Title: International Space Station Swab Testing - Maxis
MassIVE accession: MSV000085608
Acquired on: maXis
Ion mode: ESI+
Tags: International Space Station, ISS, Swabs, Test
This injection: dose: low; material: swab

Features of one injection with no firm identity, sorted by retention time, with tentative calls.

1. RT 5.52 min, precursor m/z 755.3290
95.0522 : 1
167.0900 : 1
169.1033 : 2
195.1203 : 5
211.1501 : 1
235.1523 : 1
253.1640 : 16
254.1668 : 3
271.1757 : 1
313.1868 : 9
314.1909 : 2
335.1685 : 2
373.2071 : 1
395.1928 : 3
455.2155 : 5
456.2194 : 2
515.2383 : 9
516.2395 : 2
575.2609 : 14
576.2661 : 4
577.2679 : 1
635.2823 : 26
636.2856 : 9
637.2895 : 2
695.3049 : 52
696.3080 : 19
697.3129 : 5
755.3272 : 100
Precursor loses C2H4O2 to 695.3049, C6H12O6 to 575.2609.

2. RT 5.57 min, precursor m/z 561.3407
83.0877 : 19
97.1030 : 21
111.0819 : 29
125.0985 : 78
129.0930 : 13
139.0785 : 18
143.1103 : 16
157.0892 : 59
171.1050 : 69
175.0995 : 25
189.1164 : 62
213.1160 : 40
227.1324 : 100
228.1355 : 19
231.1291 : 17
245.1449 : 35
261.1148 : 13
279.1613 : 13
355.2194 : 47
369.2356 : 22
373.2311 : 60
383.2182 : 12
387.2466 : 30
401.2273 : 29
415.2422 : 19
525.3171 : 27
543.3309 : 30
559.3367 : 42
Precursor loses H2O to 543.3309, 2 H2O to 525.3171. By mass alone: 129.0930 C7H13O2+, 97.1030 C7H13+, 83.0877 C6H11+.

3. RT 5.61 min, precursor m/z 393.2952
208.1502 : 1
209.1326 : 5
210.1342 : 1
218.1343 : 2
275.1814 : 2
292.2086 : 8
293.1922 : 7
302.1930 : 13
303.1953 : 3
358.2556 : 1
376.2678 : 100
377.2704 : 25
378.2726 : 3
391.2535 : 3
Precursor loses NH3 to 376.2678. Ranked ion formulas (unconfirmed): C23H41N2OS+ 0.14.

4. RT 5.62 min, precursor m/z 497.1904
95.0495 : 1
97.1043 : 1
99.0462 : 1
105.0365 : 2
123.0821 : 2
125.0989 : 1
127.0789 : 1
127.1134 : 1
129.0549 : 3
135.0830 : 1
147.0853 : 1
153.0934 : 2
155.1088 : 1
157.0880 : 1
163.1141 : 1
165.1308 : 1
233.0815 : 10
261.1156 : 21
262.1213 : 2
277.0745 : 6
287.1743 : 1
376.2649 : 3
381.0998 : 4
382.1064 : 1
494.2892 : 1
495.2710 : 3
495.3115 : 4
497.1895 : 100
By mass alone: 155.1088 C9H15O2+, 99.0462 C5H7O2+.

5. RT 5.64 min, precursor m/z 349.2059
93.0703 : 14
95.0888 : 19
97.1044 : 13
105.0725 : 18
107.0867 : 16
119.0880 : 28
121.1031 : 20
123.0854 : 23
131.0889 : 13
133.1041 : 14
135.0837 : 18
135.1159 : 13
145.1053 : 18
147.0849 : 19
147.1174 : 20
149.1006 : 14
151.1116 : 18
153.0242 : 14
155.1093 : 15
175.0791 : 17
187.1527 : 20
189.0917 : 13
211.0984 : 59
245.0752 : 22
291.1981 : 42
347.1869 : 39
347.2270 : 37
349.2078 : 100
Precursor loses C6H10O5 to 187.1527. By mass alone: 121.1031 C9H13+, 107.0867 C8H11+.

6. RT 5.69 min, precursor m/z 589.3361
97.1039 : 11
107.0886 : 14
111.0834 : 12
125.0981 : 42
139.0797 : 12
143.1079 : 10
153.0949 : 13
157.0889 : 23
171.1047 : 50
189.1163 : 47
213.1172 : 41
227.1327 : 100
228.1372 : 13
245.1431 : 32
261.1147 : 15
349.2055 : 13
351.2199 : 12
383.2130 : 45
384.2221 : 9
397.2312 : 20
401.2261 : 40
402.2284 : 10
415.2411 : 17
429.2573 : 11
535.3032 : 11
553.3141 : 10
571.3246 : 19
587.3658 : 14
Precursor loses H2O to 571.3246, 2 H2O to 553.3141, 3 H2O to 535.3032. By mass alone: 125.0981 C8H13O+.

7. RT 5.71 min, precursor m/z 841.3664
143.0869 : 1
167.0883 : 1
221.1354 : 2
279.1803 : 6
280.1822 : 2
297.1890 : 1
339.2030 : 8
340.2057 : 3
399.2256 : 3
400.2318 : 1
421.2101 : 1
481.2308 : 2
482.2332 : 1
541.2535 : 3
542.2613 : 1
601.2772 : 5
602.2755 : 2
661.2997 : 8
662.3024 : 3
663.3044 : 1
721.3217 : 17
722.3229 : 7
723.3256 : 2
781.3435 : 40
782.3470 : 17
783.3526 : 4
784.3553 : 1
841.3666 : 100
Precursor loses C2H4O2 to 781.3435, C6H12O6 to 661.2997.

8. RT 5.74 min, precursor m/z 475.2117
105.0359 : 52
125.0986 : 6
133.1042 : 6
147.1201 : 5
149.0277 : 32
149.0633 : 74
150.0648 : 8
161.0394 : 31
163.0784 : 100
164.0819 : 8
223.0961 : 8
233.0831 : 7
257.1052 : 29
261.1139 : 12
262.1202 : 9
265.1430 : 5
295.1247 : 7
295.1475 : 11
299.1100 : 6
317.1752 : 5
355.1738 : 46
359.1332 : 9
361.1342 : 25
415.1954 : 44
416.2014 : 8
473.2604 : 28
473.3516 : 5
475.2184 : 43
Precursor loses C2H4O2 to 415.1954, C6H12O6 to 295.1475.

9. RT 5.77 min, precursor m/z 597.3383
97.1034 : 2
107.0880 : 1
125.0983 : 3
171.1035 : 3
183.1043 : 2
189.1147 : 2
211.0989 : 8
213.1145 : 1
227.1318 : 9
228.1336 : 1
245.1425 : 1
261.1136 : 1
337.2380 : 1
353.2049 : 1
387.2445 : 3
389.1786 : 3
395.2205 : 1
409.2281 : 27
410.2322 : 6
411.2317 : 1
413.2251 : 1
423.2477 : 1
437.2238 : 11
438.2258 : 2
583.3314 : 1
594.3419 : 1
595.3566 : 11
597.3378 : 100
By mass alone: 125.0983 C8H13O+, 97.1034 C7H13+.

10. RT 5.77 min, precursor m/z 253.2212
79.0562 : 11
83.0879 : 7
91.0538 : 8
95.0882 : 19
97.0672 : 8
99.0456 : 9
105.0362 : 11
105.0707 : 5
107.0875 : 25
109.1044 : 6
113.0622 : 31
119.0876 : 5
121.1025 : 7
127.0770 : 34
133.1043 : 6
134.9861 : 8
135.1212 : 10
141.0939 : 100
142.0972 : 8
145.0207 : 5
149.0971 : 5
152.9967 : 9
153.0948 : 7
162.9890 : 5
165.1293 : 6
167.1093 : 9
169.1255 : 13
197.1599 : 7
By mass alone: 79.0562 C6H7+.

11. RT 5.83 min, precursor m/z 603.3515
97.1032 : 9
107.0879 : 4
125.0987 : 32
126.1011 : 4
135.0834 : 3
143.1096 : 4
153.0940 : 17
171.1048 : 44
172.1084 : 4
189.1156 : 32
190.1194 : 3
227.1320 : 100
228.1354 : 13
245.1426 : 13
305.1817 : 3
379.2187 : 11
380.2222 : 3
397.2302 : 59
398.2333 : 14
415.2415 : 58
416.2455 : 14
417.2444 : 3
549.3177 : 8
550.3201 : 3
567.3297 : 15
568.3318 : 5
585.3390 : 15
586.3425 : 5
Precursor loses H2O to 585.3390, 2 H2O to 567.3297. By mass alone: 97.1032 C7H13+.

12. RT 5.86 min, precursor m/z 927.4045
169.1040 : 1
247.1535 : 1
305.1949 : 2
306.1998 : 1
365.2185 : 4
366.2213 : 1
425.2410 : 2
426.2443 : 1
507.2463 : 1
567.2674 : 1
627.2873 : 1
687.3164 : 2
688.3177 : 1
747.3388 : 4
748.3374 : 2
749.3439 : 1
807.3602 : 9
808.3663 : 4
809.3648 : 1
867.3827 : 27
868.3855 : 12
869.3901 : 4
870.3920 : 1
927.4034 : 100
Precursor loses C2H4O2 to 867.3827, C6H12O6 to 747.3388.

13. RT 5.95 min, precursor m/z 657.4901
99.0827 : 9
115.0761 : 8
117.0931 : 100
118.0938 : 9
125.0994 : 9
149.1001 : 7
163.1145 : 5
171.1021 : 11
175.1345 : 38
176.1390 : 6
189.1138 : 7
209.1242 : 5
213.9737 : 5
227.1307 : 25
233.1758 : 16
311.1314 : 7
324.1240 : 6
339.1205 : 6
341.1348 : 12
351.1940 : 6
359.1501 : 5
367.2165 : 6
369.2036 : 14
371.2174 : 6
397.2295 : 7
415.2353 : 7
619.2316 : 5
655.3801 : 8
By mass alone: 117.0931 C6H13O2+, 99.0827 C6H11O+. Ranked ion formulas (unconfirmed): C41H69O4S+ 0.18.

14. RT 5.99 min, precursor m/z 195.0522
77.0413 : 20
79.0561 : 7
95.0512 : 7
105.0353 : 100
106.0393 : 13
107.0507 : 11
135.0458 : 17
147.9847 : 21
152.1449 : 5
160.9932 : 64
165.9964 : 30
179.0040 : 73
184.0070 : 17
Unknown.

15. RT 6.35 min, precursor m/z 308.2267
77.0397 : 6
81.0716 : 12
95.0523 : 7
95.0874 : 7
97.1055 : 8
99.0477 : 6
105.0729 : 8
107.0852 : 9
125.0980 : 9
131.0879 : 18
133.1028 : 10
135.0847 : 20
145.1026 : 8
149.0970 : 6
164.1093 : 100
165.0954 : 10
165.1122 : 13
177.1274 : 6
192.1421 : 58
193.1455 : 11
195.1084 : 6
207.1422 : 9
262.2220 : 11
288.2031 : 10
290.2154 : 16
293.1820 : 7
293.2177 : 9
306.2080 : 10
Precursor loses H2O to 290.2154, CH2O2 to 262.2220. By mass alone: 95.0874 C7H11+, 81.0716 C6H9+. Ranked ion formulas (unconfirmed): C15H34NO3S+ 0.10.

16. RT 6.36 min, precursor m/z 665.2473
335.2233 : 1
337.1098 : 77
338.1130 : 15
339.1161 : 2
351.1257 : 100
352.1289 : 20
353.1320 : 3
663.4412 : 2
Ranked ion formulas (unconfirmed): C32H41O15+ 0.28.

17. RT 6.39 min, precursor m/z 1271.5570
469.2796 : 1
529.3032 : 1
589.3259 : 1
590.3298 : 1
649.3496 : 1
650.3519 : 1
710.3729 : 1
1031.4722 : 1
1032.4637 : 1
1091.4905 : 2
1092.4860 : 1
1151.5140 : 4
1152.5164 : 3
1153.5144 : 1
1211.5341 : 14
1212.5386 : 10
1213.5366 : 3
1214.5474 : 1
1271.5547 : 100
Precursor loses C2H4O2 to 1211.5341, C6H12O6 to 1091.4905.

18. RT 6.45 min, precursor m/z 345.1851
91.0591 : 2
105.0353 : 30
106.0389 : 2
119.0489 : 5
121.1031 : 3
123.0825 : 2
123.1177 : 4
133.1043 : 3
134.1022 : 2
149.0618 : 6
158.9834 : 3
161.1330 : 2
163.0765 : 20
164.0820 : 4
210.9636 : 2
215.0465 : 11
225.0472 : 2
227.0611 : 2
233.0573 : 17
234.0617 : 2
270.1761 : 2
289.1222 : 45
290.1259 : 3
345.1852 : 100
Precursor loses C4H8 to 289.1222. By mass alone: 123.1177 C9H15+, 121.1031 C9H13+.

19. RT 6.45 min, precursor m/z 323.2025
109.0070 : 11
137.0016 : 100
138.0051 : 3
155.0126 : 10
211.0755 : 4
Ion C15H32O5P+, likely [M+H]+ of C15H31O5P; structure open. Likely class: Organic phosphonic acids and derivatives. Estimated probability 0.79.
Fragment ions: 137.0016 C3H6O4P+; 109.0070 C2H6O3P+
Candidates for C15H31O5P [M+H]+, with the chance of each: butyl 3-dibutoxyphosphorylpropanoate, CCCCOC(=O)CCP(=O)(OCCCC)OCCCC 0.49; other 0.51
